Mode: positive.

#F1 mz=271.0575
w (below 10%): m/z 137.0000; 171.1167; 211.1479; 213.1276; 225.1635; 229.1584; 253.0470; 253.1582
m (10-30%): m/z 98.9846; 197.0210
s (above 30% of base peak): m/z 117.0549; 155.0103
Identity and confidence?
By mass alone: 117.0549 C5H9O3+. Formula candidates: C13H12NaO5+ (score 0.37, explains 74%). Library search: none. Retention 591 s.

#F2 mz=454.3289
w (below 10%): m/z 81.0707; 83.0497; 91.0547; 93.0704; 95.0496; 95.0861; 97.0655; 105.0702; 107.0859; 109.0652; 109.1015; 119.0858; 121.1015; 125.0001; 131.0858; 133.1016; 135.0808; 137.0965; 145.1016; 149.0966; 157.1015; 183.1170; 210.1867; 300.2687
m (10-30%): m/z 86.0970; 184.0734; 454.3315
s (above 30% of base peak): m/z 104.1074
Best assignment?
Probably LPC O-14:0, C22H48NO6P, as [M+H]+. Confidence 0.73. Retention 591 s.
Peak formulas, by exact mass: 86.0970 = C5H12N+ | 104.1074 = C5H14NO+ | 125.0001 = C2H6O4P+ | 184.0734 = C5H15NO4P+ | 454.3315 = C22H49NO6P+ precursor

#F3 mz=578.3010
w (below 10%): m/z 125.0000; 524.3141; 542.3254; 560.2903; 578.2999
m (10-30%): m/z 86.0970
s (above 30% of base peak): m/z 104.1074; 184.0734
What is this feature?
By mass alone: 104.1074 C5H14NO+, 86.0970 C5H12N+. Possible markers: 104.1074 (choline). No formula scored well. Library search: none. Retention 592 s.

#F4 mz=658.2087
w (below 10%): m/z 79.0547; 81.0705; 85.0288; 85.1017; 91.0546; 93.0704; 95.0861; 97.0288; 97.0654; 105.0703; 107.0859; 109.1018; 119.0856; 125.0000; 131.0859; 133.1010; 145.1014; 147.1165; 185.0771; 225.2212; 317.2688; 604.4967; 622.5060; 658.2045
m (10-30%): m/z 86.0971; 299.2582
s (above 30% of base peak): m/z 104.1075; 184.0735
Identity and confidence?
By mass alone: 104.1075 C5H14NO+, 95.0861 C7H11+, 86.0971 C5H12N+, 81.0705 C6H9+. Possible markers: 104.1075 (choline). Formula candidates: C27H36N3O16+ (score 0.25, explains 88%). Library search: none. Retention 593 s.

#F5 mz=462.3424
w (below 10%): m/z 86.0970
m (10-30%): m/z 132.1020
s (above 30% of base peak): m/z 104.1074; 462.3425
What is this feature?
Tentatively LDGCC 14:0, CCCCCCCCCCCCCC(=O)OCC(O)COC(OCC[N+](C)(C)C)C(=O)[O-] or a related isomer (C24H47NO7, [M+H]+). Confidence 0.63. Retention 593 s.
Ranked candidates for C24H47NO7 [M+H]+: LDGCC 14:0, CCCCCCCCCCCCCC(=O)OCC(O)COC(OCC[N+](C)(C)C)C(=O)[O-]: 63% | not listed: 37%
Peak formulas, by exact mass: 104.1074 = C5H14NO+ | 132.1020 = C6H14NO2+ | 462.3425 = C24H48NO7+ precursor

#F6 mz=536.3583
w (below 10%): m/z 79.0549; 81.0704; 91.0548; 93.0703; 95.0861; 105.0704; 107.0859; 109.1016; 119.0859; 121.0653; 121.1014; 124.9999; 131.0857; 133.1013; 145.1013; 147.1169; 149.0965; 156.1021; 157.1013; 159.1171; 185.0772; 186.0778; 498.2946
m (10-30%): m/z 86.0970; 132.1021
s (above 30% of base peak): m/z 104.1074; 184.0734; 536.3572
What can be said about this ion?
Formula candidates: C30H50NO7+ (score 0.84, explains 86%). Assuming C30H50NO7+: fragment formulas: 132.1021 C6H14NO2+, 104.1074 C5H14NO+, 86.0970 C5H12N+. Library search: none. Retention 594 s.

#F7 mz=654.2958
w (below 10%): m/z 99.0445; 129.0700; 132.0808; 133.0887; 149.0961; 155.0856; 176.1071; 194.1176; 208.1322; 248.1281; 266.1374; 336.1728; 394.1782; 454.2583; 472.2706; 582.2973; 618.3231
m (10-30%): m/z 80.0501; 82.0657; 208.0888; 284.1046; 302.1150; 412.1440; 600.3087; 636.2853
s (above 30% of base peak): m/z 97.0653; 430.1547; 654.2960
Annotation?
By mass alone: 155.0856 C12H11+, 149.0961 C10H13O+, 132.0808 C9H10N+, 129.0700 C10H9+, 99.0445 C5H7O2+, 97.0653 C6H9O+, 82.0657 C5H8N+, 80.0501 C5H6N+. No formula scored well. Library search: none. Retention 595 s.

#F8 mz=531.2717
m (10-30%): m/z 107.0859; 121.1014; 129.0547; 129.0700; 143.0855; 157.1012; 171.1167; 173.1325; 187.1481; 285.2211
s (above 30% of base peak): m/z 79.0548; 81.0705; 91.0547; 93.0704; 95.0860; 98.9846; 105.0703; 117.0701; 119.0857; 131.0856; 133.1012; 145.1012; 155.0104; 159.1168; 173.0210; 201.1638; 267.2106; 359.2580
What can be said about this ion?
Tentatively the lipid LPG 20:5 (C26H43O9P, [M+H]+). Confidence 0.59. Retention 595 s.
Peak formulas, by exact mass: 79.0548 = C6H7+ | 81.0705 = C6H9+ | 91.0547 = C7H7+ | 93.0704 = C7H9+ | 95.0860 = C7H11+ | 98.9846 = H4O4P+ | 105.0703 = C8H9+ | 107.0859 = C8H11+ | 117.0701 = C9H9+ | 119.0857 = C9H11+ | 129.0547 = C6H9O3+ | 129.0700 = C10H9+ | 131.0856 = C10H11+ | 143.0855 = C11H11+ | 155.0104 = C3H8O5P+ | 157.1012 = C12H13+ | 159.1168 = C12H15+ | 171.1167 = C13H15+ | 173.0210 = C3H10O6P+ | 173.1325 = C13H17+ | 187.1481 = C14H19+ | 201.1638 = C15H21+ | 267.2106 = C20H27+

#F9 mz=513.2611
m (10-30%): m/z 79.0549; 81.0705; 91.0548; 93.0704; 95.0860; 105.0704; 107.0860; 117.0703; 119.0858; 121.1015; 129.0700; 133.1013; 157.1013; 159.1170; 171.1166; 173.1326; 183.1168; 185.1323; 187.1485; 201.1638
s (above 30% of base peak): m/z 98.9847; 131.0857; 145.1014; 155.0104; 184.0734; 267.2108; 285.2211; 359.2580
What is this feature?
By mass alone: 173.1326 C13H17+, 159.1170 C12H15+, 157.1013 C12H13+, 131.0857 C10H11+, 129.0700 C10H9+, 119.0858 C9H11+, 117.0703 C9H9+, 107.0860 C8H11+, 105.0704 C8H9+, 95.0860 C7H11+, 93.0704 C7H9+, 91.0548 C7H7+, 81.0705 C6H9+, 79.0549 C6H7+. Possible markers: 91.0548 (benzyl or tropylium). No formula scored well. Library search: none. Retention 596 s.

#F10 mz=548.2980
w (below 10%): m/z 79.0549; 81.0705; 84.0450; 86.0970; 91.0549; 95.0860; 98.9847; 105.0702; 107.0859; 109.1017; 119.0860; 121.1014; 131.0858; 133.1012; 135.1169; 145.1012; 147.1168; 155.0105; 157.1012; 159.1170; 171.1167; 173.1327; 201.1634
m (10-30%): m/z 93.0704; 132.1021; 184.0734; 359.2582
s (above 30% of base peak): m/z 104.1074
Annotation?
Ion formula C26H47NO9P+; adduct and structure open. Class: Glycerophospholipids. A better scan would help confirm this. Confidence 0.96. Retention 597 s.
Peak formulas, by exact mass: 79.0549 = C6H7+ | 81.0705 = C6H9+ | 91.0549 = C7H7+ | 93.0704 = C7H9+ | 95.0860 = C7H11+ | 98.9847 = H4O4P+ | 105.0702 = C8H9+ | 107.0859 = C8H11+ | 109.1017 = C8H13+ | 119.0860 = C9H11+ | 131.0858 = C10H11+ | 135.1169 = C10H15+ | 147.1168 = C11H15+ | 155.0105 = C3H8O5P+ | 157.1012 = C12H13+ | 159.1170 = C12H15+ | 171.1167 = C13H15+ | 173.1327 = C13H17+ | 184.0734 = C5H15NO4P+ | 359.2582 = C23H35O3+

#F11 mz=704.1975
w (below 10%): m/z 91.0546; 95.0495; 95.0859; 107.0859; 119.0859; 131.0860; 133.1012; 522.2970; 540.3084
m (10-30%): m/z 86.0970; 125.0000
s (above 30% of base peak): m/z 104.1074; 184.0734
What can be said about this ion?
By mass alone: 104.1074 C5H14NO+, 86.0970 C5H12N+. Possible markers: 104.1074 (choline). No formula scored well. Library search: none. Retention 599 s.

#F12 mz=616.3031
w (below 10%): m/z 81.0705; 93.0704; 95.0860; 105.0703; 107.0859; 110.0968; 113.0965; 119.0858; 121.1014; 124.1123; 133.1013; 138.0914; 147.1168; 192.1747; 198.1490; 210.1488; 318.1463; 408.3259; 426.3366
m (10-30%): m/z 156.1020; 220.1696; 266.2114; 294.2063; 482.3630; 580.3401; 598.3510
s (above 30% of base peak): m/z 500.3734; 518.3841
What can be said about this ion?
By mass alone: 156.1020 C8H14NO2+, 138.0914 C8H12NO+, 124.1123 C8H14N+, 110.0968 C7H12N+, 107.0859 C8H11+, 95.0860 C7H11+. No formula scored well. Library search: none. Retention 601 s.

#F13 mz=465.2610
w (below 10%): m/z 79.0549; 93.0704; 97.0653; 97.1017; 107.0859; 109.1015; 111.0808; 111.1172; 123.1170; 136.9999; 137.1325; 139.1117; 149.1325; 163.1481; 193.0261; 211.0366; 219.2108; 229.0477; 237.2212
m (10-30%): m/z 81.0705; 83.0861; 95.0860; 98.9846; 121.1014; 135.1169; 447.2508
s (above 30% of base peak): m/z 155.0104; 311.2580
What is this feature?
Ion formula probably C22H42O8P+. Confidence 0.81. Retention 601 s.
Peak formulas, by exact mass: 79.0549 = C6H7+ | 81.0705 = C6H9+ | 83.0861 = C6H11+ | 93.0704 = C7H9+ | 95.0860 = C7H11+ | 97.1017 = C7H13+ | 98.9846 = H4O4P+ | 107.0859 = C8H11+ | 109.1015 = C8H13+ | 123.1170 = C9H15+ | 135.1169 = C10H15+ | 136.9999 = C3H6O4P+ | 149.1325 = C11H17+ | 155.0104 = C3H8O5P+ | 219.2108 = C16H27+ | 237.2212 = C16H29O+ | 447.2508 = C22H40O7P+ (H2O lost)

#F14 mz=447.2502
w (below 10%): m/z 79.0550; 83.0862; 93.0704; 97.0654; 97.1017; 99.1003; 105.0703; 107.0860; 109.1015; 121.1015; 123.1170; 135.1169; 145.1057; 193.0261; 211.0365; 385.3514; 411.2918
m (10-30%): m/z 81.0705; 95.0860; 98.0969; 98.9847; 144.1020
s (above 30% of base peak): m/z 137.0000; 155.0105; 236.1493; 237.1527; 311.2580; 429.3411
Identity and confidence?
Ion formula probably C22H40O7P+. A better scan would help confirm this. Retention 601 s.

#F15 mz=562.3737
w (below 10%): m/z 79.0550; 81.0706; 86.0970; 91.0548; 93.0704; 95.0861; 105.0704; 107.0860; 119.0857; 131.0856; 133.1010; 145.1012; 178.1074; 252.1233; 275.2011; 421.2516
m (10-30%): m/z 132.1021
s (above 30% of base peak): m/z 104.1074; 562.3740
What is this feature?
Ion formula probably C32H52NO7+. Class: Glycerolipids. Confidence 0.85. Retention 602 s.
Peak formulas, by exact mass: 86.0970 = C5H12N+ | 104.1074 = C5H14NO+ | 132.1021 = C6H14NO2+ | 178.1074 = C7H16NO4+ | 562.3740 = C32H52NO7+ precursor

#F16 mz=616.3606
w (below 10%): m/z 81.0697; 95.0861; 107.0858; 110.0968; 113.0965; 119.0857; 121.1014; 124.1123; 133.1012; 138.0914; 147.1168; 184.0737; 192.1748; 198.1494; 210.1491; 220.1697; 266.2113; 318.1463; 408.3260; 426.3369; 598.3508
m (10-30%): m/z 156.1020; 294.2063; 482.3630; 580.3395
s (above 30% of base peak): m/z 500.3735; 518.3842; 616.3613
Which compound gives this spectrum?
Neutral losses: H2O to 598.3508. By mass alone: 156.1020 C8H14NO2+, 138.0914 C8H12NO+, 124.1123 C8H14N+, 110.0968 C7H12N+, 107.0858 C8H11+, 95.0861 C7H11+. No formula scored well. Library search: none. Retention 602 s.

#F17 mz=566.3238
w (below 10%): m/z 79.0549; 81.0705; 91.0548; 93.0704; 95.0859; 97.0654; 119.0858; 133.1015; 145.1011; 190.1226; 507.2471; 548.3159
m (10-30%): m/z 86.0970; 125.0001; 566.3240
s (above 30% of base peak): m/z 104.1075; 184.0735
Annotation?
Tentatively the lipid LPC 22:7 (C30H48NO7P, [M+H]+). Confidence 0.76. Retention 603 s.
Peak formulas, by exact mass: 86.0970 = C5H12N+ | 104.1075 = C5H14NO+ | 125.0001 = C2H6O4P+ | 184.0735 = C5H15NO4P+ | 548.3159 = C30H47NO6P+ (H2O lost) | 566.3240 = C30H49NO7P+ precursor

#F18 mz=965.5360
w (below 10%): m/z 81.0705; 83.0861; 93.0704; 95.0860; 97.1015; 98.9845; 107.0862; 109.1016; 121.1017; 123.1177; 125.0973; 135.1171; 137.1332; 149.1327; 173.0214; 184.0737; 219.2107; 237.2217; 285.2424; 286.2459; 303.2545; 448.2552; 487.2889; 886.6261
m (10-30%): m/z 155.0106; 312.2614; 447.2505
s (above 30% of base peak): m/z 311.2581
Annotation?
Ion formula probably C44H87O18P2+. Confidence 0.69. Retention 603 s.
Peak formulas, by exact mass: 81.0705 = C6H9+ | 95.0860 = C7H11+ | 97.1015 = C7H13+ | 98.9845 = H4O4P+ | 135.1171 = C10H15+ | 155.0106 = C3H8O5P+ | 285.2424 = C17H33O3+ | 311.2581 = C19H35O3+

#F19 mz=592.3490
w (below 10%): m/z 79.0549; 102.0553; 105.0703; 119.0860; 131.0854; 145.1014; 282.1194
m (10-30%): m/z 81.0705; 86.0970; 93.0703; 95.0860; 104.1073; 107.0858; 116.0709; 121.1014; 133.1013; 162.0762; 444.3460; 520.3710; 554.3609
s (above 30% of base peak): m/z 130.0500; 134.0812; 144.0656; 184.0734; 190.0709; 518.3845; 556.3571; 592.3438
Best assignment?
By mass alone: 144.0656 C6H10NO3+, 134.0812 C5H12NO3+, 130.0500 C5H8NO3+, 119.0860 C9H11+, 116.0709 C5H10NO2+, 107.0858 C8H11+, 105.0703 C8H9+, 104.1073 C5H14NO+, 102.0553 C4H8NO2+, 95.0860 C7H11+, 93.0703 C7H9+, 86.0970 C5H12N+, 81.0705 C6H9+, 79.0549 C6H7+. Possible markers: 104.1073 (choline). No formula scored well. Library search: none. Retention 604 s.

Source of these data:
Source given for the study: environmental samples
Acquired on: Q Exactive
Preparation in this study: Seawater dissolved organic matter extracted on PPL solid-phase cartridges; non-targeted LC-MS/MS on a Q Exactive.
Extract: PPL solid-phase extraction
Material: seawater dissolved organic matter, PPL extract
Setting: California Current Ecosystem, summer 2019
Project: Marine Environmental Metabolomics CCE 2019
